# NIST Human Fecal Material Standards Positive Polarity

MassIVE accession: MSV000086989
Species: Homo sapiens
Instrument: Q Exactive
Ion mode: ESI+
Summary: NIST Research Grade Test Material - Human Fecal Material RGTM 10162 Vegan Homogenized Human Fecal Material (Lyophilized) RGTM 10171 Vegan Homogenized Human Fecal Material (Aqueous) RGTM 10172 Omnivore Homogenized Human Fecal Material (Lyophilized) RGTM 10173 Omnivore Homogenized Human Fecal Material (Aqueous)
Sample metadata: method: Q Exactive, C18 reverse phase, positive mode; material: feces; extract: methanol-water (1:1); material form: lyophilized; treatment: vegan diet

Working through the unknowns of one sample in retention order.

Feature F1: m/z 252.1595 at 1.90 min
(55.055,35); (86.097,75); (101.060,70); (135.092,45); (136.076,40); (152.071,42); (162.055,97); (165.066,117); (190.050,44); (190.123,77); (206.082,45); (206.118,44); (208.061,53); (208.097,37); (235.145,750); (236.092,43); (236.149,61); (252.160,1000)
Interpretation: Fragments with one fitting formula: 152.071 C8H10NO2+, 136.076 C8H10NO+, 101.060 C5H9O2+, 86.097 C5H12N+.

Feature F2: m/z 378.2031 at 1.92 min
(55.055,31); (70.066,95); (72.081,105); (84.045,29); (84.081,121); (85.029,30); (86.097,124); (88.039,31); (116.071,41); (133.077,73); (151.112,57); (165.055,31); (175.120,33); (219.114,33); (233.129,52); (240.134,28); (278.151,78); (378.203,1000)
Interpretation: Ion formula probably C19H28N3O5+.
Peak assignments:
55.055 C4H7+
70.066 C4H8N+
72.081 C4H10N+
84.045 C4H6NO+
84.081 C5H10N+
85.029 C4H5O2+
86.097 C5H12N+
88.039 C3H6NO2+
116.071 C5H10NO2+
133.077 C8H9N2+
151.112 C10H15O+
165.055 C9H9O3+
219.114 C12H15N2O2+
233.129 C13H17N2O2+
240.134 C11H18N3O3+
278.151 C14H20N3O3+
378.203 C19H28N3O5+ (precursor)

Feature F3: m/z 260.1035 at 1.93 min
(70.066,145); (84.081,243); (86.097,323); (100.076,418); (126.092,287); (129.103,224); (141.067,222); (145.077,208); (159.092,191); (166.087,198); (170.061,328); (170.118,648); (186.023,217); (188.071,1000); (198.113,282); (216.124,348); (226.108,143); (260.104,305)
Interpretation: Ion formula probably C13H14N3O3+. Another ion of the same compound would help confirm this.
Peak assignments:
70.066 C4H8N+
84.081 C5H10N+
100.076 C5H10NO+
141.067 C6H9N2O2+
145.077 C9H9N2+
159.092 C10H11N2+
166.087 C9H12NO2+ (C4H2N2O lost)
170.061 C11H8NO+ (C2H6N2O2 lost)
188.071 C11H10NO2+ (C2H4N2O lost)
260.104 C13H14N3O3+ (precursor)

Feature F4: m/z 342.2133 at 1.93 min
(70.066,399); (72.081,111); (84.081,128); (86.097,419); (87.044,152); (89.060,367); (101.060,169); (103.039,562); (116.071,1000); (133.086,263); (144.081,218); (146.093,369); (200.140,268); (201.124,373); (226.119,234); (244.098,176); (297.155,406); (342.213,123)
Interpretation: Precursor loses C2H7N to 297.155. Fragments with one fitting formula: 146.093 C5H12N3O2+, 133.086 C6H13O3+, 116.071 C5H10NO2+, 103.039 C4H7O3+, 101.060 C5H9O2+, 89.060 C4H9O2+, 87.044 C4H7O2+, 86.097 C5H12N+, 84.081 C5H10N+, 72.081 C4H10N+, 70.066 C4H8N+. Formula candidates: C14H32NO8+, score 0.34; C15H28N5O4+, score 0.21.

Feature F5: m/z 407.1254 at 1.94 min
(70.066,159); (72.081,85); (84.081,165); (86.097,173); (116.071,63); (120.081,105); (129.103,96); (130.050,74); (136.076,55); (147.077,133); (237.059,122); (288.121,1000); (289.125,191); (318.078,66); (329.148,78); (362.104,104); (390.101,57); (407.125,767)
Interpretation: Ion formula probably C17H24N2NaO6S+. Another ion of the same compound would help confirm this.
Peak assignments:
70.066 C4H8N+
72.081 C4H10N+
84.081 C5H10N+
86.097 C5H12N+
116.071 C5H10NO2+
120.081 C8H10N+
129.103 C6H13N2O+
130.050 C5H8NO3+
136.076 C8H10NO+
147.077 C5H11N2O3+
237.059 C12H13O3S+
288.121 C14H19NNaO4+
318.078 C14H17NNaO4S+ (C3H7NO2 lost)
329.148 C16H22N2NaO4+ (CH2O2S lost)
362.104 C16H21NNaO5S+ (CH3NO lost)
407.125 C17H24N2NaO6S+ (precursor)

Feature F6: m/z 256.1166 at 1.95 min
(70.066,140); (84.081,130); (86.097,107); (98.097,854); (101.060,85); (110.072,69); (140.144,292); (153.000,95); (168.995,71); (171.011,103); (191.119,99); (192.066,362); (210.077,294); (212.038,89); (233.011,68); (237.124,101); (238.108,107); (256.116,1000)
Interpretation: Likely formula C10H19NO5 ([M+Na]+, ion C10H19NNaO5+). Another ion of the same compound would help confirm this.
Peak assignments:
70.066 C4H8N+
84.081 C5H10N+
86.097 C5H12N+
98.097 C6H12N+
101.060 C5H9O2+
256.116 C10H19NNaO5+ (precursor)

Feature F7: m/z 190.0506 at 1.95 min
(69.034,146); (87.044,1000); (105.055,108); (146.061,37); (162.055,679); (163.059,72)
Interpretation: Ion formula C10H8NO3+; adduct and structure open.

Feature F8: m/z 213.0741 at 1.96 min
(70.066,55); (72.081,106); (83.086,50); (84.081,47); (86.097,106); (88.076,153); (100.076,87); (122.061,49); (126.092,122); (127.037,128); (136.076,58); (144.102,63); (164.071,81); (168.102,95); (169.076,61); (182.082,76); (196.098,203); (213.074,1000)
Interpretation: Fragments with one fitting formula: 136.076 C8H10NO+, 122.061 C7H8NO+, 83.086 C6H11+, 70.066 C4H8N+.

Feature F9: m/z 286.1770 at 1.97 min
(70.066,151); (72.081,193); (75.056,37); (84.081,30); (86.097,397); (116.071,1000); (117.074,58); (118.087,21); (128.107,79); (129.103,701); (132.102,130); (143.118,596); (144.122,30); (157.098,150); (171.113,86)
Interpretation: Tentatively Gly-Ile-Pro, CCC(C)C(NC(=O)CN)C(=O)N1CCCC1C(=O)O or a related isomer (C13H23N3O4, [M+H]+). Class: Carboxylic acids and derivatives.
Peak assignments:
70.066 C4H8N+
72.081 C4H10N+
86.097 C5H12N+
116.071 C5H10NO2+
128.107 C7H14NO+
129.103 C6H13N2O+
132.102 C6H14NO2+
143.118 C7H15N2O+
157.098 C7H13N2O2+
171.113 C8H15N2O2+
Possible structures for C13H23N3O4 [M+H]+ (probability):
Gly-Ile-Pro, CCC(C)C(NC(=O)CN)C(=O)N1CCCC1C(=O)O: 0.51
Gly-Leu-Pro, CC(C)CC(NC(=O)CN)C(=O)N1CCCC1C(=O)O: 0.07
not listed: 0.42

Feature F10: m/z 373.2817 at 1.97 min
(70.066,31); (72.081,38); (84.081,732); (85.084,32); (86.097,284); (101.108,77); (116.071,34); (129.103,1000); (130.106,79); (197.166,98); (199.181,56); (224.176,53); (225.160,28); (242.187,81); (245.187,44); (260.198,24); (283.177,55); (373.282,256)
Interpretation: Tentatively Leu-Lys-Leu, CC(C)CC(N)C(=O)NC(CCCCN)C(=O)NC(CC(C)C)C(=O)O or a related isomer (C18H36N4O4, [M+H]+). Class: Polypeptides.
Peak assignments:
84.081 C5H10N+
86.097 C5H12N+
101.108 C5H13N2+
129.103 C6H13N2O+
197.166 C11H21N2O+
199.181 C11H23N2O+
224.176 C12H22N3O+
242.187 C12H24N3O2+
245.187 C12H25N2O3+
373.282 C18H37N4O4+ (precursor)

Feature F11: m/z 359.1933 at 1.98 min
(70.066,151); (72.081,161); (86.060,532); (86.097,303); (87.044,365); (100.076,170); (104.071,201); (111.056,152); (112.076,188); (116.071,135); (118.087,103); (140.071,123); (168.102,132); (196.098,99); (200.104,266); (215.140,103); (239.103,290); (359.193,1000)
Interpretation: Likely formula C15H26N4O6 ([M+H]+, ion C15H27N4O6+). A better scan would help confirm this.
Peak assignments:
70.066 C4H8N+
72.081 C4H10N+
86.060 C4H8NO+
86.097 C5H12N+
87.044 C4H7O2+
100.076 C5H10NO+
104.071 C4H10NO2+
111.056 C5H7N2O+
112.076 C6H10NO+
116.071 C5H10NO2+
118.087 C5H12NO2+
140.071 C7H10NO2+
168.102 C9H14NO2+
196.098 C10H14NO3+
200.104 C8H14N3O3+
215.140 C10H19N2O3+
239.103 C11H15N2O4+
359.193 C15H27N4O6+ (precursor)

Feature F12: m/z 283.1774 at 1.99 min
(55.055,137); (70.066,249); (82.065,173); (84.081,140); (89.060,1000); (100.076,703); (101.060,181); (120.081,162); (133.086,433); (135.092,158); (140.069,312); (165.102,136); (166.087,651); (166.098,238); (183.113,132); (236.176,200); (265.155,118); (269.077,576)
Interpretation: Formula candidates: C13H23N4O3+, score 0.84. If right, neutral C13H22N4O3, [M+H]+. Under C13H23N4O3+: peaks explained: 183.113 C9H15N2O2+, 166.098 C8H12N3O+, 166.087 C9H12NO2+, 165.102 C9H13N2O+, 135.092 C8H11N2+, 120.081 C8H10N+, 101.060 C5H9O2+, 100.076 C5H10NO+, 84.081 C5H10N+, 82.065 C5H8N+, 70.066 C4H8N+, 55.055 C4H7+.

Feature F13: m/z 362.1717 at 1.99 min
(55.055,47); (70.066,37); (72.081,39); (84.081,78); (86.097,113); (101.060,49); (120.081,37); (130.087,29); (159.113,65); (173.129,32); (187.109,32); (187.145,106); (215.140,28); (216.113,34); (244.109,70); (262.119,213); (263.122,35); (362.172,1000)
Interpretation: Precursor loses C6H10O4 to 216.113. Formula candidates: C18H24N3O5+, score 0.77. If right, neutral C18H23N3O5, [M+H]+. Under C18H24N3O5+: assigned ions: 262.119 C13H16N3O3+, 244.109 C13H14N3O2+, 216.113 C12H14N3O+, 215.140 C10H19N2O3+, 187.145 C9H19N2O2+, 187.109 C8H15N2O3+, 173.129 C8H17N2O2+, 159.113 C7H15N2O2+, 130.087 C6H12NO2+, 120.081 C8H10N+, 101.060 C5H9O2+, 86.097 C5H12N+, 84.081 C5H10N+, 72.081 C4H10N+, 70.066 C4H8N+, 55.055 C4H7+.

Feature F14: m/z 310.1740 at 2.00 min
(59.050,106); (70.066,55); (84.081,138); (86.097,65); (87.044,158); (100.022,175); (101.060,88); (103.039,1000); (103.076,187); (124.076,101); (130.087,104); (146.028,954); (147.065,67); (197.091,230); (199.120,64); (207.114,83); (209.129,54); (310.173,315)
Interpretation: Likely formula C13H25N3O4 ([M+Na]+, ion C13H25N3NaO4+). A better scan would help confirm this.
Peak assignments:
59.050 C3H7O+
70.066 C4H8N+
84.081 C5H10N+
86.097 C5H12N+
87.044 C4H7O2+
101.060 C5H9O2+
103.039 C4H7O3+
103.076 C5H11O2+
124.076 C7H10NO+
130.087 C6H12NO2+
147.065 C6H11O4+
197.091 C7H14N2NaO3+
207.114 C11H15N2O2+
209.129 C11H17N2O2+
310.173 C13H25N3NaO4+ (precursor)

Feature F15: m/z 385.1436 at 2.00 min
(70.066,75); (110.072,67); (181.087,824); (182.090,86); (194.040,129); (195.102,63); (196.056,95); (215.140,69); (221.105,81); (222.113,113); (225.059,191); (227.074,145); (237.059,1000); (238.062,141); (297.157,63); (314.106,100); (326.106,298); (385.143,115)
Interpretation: Likely formula C17H24N2O6S ([M+H]+, ion C17H25N2O6S+).
Peak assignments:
70.066 C4H8N+
181.087 C10H13O3+
194.040 C10H10O2S+•
195.102 C11H15O3+
215.140 C10H19N2O3+
222.113 C12H16NO3+
225.059 C11H13O3S+
227.074 C11H15O3S+
237.059 C12H13O3S+
314.106 C14H20NO5S+ (C3H5NO lost)
326.106 C15H20NO5S+ (C2H5NO lost)
385.143 C17H25N2O6S+ (precursor)
